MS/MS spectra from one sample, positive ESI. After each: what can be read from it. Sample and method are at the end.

{"spectrumId": "F1", "pepmass": 792.5623, "mz_array": [146.9828, 184.0751, 185.0730, 575.4994, 597.4893, 598.4966, 599.5000, 621.4906, 622.4838, 721.4880, 722.4934, 733.4701, 745.4802, 746.4806, 747.4700, 780.5594, 781.5604, 792.5551], "intensity_array": [65, 100, 10, 9, 27, 12, 9, 38, 15, 35, 17, 12, 36, 20, 9, 87, 46, 19], "label": ["", "", "", "", "", "", "", "", "", "C41H70O8P+ loss of C4H9N", "", "", "", "", "", "", "", "C45H79NO8P+ precursor"]}
Call: Best ion formula, uncertain: C45H79NO8P+. RT 11.2 min.

{"spectrumId": "F2", "pepmass": 792.5554, "mz_array": [146.9834, 184.0753, 575.5111, 597.4859, 598.4940, 621.4874, 622.4909, 721.4854, 722.4266, 722.4769, 745.3994, 745.4914, 746.4838, 769.4716, 780.5551, 781.5534, 782.5710, 792.5541], "intensity_array": [60, 100, 11, 24, 7, 27, 14, 32, 5, 14, 5, 23, 14, 8, 66, 23, 7, 15], "label": ["C4H4O4P+", "", "C37H67O4+", "", "", "", "", "C41H70O8P+ loss of C4H9N", "", "C40H69NO8P+ loss of C5H10", "", "", "", "", "", "", "", "C45H79NO8P+ precursor"]}
Call: Best ion formula, uncertain: C45H79NO8P+. RT 11.7 min.

{"spectrumId": "F3", "pepmass": 792.5533, "mz_array": [146.9829, 184.0743, 226.9501, 575.5020, 597.4798, 598.4863, 599.4960, 621.4836, 622.4847, 623.4914, 721.4770, 722.4778, 745.4777, 746.4780, 747.4880, 780.5486, 781.5550, 782.5556], "intensity_array": [44, 31, 7, 11, 33, 10, 8, 29, 12, 9, 43, 21, 35, 16, 13, 100, 45, 13], "label": ["C4H4O4P+", "C5H15NO4P+", "", "", "", "", "", "", "", "", "C41H70O8P+ loss of C4H9N", "", "", "", "", "", "", ""]}
Call: Best ion formula, uncertain: C45H79NO8P+. RT 12.2 min.

{"spectrumId": "F4", "pepmass": 828.5538, "mz_array": [146.9836, 184.0757, 597.4888, 621.4874, 623.5016, 625.5085, 645.4880, 646.4836, 647.5021, 648.4993, 721.4809, 769.4818, 770.4801, 771.4951, 772.4869, 780.5558, 781.5590, 828.5494], "intensity_array": [100, 15, 11, 13, 16, 12, 71, 24, 43, 17, 14, 38, 17, 16, 11, 18, 10, 26], "label": ["", "", "", "", "", "", "", "", "", "", "", "C43H71NaO8P+ loss of C3H9N", "C42H70NNaO8P+ loss of C4H10", "C43H73NaO8P+ loss of C3H7N", "C42H72NNaO8P+ loss of C4H8", "", "", "C46H80NNaO8P+ precursor"]}
Call: Tentatively the lipid PC 38:6 (C46H80NO8P, [M+Na]+). RT 12.3 min.

{"spectrumId": "F5", "pepmass": 828.5535, "mz_array": [146.9834, 184.0743, 597.4816, 621.4825, 623.4956, 624.5059, 625.5170, 645.4846, 646.4841, 647.4980, 648.5021, 721.4856, 769.4758, 770.4840, 771.4946, 780.5439, 781.5599, 828.5571], "intensity_array": [100, 26, 9, 8, 16, 11, 15, 58, 25, 41, 21, 8, 28, 13, 32, 11, 7, 24], "label": ["", "", "", "", "", "", "", "", "", "", "", "", "C43H71NaO8P+ loss of C3H9N", "C42H70NNaO8P+ loss of C4H10", "C43H73NaO8P+ loss of C3H7N", "", "", "C46H80NNaO8P+ precursor"]}
Call: Tentatively the lipid PC 38:6 (C46H80NO8P, [M+Na]+). RT 12.3 min.

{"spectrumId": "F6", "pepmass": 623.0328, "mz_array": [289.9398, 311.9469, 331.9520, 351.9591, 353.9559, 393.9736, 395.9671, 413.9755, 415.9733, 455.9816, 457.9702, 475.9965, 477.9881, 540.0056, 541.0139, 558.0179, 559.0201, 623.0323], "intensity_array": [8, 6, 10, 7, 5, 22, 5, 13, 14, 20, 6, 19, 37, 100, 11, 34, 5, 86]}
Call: Formula candidates: C21H19O22+, score 0.22. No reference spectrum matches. RT 12.6 min.

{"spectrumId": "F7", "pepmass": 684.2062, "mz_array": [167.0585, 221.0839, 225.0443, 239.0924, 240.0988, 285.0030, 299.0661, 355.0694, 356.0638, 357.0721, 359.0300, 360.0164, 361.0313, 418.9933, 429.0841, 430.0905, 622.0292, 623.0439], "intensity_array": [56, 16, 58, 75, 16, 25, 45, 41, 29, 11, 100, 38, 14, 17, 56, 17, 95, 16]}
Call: Likely siloxane background ion. RT 12.6 min.

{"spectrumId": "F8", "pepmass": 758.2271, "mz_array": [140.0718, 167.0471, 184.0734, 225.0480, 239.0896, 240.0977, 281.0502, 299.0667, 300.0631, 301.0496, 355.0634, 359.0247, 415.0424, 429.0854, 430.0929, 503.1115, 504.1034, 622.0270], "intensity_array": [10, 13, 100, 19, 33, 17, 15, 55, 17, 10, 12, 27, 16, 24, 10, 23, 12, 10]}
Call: Likely siloxane background ion. A better scan would help confirm this. RT 13.1 min.

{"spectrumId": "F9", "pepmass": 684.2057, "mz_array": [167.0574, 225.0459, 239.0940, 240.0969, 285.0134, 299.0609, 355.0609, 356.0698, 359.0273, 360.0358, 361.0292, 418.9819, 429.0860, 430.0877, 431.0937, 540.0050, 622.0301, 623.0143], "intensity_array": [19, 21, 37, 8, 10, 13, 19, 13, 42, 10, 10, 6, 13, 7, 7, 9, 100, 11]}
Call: Likely siloxane background ion. A better scan would help confirm this. RT 13.2 min.

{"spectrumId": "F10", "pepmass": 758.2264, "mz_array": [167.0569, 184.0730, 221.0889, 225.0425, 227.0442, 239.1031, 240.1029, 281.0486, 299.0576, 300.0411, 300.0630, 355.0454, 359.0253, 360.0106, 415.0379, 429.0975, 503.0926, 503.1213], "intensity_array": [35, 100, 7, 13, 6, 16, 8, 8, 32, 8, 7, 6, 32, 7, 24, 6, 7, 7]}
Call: Likely siloxane background ion. A better scan would help confirm this. RT 13.2 min.

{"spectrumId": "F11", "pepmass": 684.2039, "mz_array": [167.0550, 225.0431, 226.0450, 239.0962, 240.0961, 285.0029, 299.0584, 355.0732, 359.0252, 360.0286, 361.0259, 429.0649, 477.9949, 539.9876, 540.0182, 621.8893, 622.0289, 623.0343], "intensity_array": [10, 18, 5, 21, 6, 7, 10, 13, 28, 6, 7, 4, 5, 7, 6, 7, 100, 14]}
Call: Likely siloxane background ion. A better scan would help confirm this. RT 13.7 min.

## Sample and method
Source given for the study: animalia
Acquired on: maXis
Preparation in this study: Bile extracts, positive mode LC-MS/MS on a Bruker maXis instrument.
Method: positive mode LC-MS/MS, maXis
Material: bile
Dataset: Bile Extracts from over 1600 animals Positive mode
